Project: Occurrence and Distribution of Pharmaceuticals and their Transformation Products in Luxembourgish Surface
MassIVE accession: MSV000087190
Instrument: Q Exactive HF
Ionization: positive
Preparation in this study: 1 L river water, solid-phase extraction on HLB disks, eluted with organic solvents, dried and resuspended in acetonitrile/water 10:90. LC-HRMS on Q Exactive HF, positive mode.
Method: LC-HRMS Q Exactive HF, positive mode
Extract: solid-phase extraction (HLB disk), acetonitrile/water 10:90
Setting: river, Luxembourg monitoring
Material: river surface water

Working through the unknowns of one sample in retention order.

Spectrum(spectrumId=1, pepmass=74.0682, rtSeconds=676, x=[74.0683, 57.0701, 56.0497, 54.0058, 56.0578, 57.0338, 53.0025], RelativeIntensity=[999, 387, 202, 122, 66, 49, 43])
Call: The ion is C4H9O+. The selected precursor is its M+1 isotope peak.

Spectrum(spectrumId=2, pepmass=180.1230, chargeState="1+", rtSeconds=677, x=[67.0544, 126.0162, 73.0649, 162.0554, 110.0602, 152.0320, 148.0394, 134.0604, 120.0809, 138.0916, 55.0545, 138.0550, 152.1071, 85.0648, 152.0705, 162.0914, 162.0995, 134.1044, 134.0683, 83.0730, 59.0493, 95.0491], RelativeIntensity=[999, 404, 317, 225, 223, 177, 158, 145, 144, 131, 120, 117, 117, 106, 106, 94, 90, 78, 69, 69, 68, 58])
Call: Fragment formulas: 73.0649 C4H9O+, 67.0544 C5H7+. Tentative composition C7H18NO4+. Estimated probability 0.62.

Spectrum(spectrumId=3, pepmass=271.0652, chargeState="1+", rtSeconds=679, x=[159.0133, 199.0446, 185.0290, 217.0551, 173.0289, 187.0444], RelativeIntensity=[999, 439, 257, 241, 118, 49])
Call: Formula candidates: C13H11N4OS+, score 0.59. If right, neutral C13H10N4OS, [M+H]+.
